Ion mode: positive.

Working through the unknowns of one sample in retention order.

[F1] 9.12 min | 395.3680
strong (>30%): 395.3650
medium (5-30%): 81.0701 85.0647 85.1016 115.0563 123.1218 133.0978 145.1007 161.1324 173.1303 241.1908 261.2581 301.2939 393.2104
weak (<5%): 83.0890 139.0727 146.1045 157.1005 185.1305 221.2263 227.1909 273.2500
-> Ion formula C29H47+; adduct and structure open. A better scan would help confirm this.

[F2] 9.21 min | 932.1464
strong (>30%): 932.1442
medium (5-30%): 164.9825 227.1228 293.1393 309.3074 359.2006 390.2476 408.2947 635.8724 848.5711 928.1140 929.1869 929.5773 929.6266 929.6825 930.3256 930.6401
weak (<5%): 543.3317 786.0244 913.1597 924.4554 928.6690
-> Ion formula probably C28H46KN7O18P3S+.

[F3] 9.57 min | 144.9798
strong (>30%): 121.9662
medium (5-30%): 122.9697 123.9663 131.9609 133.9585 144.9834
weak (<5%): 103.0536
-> Reads as inorganic or metal-containing ion.

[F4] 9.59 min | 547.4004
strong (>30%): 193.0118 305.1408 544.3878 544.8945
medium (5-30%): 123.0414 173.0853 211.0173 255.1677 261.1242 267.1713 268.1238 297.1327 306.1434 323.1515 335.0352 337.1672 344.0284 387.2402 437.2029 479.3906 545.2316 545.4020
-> C33H55O6+; most likely C33H54O6 as [M+H]+. No structure assigned.

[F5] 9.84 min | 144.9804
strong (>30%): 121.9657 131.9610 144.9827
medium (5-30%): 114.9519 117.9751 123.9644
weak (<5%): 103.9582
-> Reads as inorganic or metal-containing ion.

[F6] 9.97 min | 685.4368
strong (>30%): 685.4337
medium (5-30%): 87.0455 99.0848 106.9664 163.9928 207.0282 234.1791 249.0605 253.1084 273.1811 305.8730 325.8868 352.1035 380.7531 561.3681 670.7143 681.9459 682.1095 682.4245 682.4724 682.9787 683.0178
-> Ion formula C42H63NaO4P+; adduct and structure open. This ion alone may not settle the call.

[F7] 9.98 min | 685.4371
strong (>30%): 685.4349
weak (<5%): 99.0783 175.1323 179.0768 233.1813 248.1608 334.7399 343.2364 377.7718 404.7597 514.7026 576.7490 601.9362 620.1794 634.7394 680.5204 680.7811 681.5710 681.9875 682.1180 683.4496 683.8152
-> Ion formula C42H63NaO4P+; adduct and structure open. This ion alone may not settle the call.

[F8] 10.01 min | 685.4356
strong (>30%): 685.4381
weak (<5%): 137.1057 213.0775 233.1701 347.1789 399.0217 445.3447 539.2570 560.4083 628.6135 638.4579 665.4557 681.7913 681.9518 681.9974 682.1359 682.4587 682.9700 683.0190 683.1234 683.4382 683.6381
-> Ion formula C42H63NaO4P+; adduct and structure open. This ion alone may not settle the call.

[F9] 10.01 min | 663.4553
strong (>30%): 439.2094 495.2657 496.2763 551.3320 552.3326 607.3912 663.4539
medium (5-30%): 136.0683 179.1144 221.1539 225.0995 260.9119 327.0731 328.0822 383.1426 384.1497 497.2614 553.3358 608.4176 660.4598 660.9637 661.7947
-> C42H64O4P+; most likely C42H63O4P as [M+H]+. No structure assigned.

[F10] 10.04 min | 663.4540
strong (>30%): 495.2629 [C30H40O4P+] 551.3274 [C34H48O4P+] 663.4544 [precursor]
medium (5-30%): 251.0457 [C12H12O4P+] 327.0771 [C18H16O4P+] 383.1423 439.2036 [C26H32O4P+] 440.2071 496.2687 552.3323 607.3964 608.3826 659.9672
weak (<5%): 117.0729 279.1887 306.2487 496.2249 497.2682 609.4190 659.4607 659.6960 661.4622
-> Best structure, with high confidence: Tris(2,4-di-tert-butylphenyl)phosphate, CC(C)(C)c1ccc(OP(=O)(Oc2ccc(C(C)(C)C)cc2C(C)(C)C)Oc2ccc(C(C)(C)C)cc2C(C)(C)C)c(C(C)(C)C)c1 (C42H63O4P, [M+H]+). Class: Organic phosphoric acids and derivatives. A better scan would help confirm this.
Structure candidates for C42H63O4P [M+H]+, most likely first: 0.93 Tris(2,4-di-tert-butylphenyl)phosphate, CC(C)(C)c1ccc(OP(=O)(Oc2ccc(C(C)(C)C)cc2C(C)(C)C)Oc2ccc(C(C)(C)C)cc2C(C)(C)C)c(C(C)(C)C)c1; 0.07 none of these

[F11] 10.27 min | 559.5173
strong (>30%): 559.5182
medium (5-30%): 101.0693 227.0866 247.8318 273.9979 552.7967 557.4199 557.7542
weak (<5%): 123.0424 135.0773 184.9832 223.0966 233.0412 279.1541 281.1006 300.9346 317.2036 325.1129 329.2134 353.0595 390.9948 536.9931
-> Ion formula C34H68N2NaO2+; adduct and structure open. This ion alone may not settle the call.

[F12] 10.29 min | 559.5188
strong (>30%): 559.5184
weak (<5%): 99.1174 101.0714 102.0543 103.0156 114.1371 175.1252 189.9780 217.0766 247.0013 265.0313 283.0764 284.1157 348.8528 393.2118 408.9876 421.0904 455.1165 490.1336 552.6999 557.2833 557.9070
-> Ion formula probably C34H68N2NaO2+. This ion alone may not settle the call.

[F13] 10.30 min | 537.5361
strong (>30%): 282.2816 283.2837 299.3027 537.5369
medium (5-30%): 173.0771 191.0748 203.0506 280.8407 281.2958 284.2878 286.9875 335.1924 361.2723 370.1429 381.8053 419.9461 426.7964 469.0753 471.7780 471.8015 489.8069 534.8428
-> Ion formula probably C34H69N2O2+. A better scan would help confirm this.

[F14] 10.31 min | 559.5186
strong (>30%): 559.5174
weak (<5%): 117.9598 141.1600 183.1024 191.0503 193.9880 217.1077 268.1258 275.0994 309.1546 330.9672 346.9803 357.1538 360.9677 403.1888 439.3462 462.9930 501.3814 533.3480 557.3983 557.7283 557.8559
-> Ion formula probably C34H68N2NaO2+. This ion alone may not settle the call.

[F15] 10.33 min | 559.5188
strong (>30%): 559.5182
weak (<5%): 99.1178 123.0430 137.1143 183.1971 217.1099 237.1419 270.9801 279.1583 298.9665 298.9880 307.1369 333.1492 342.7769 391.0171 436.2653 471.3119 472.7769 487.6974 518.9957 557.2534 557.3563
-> Ion formula probably C34H68N2NaO2+. This ion alone may not settle the call.

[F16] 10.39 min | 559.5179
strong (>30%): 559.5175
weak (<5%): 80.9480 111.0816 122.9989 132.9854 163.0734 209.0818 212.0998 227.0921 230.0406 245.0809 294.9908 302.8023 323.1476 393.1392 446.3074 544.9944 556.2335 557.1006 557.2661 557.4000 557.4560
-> Ion formula probably C34H68N2NaO2+. This ion alone may not settle the call.
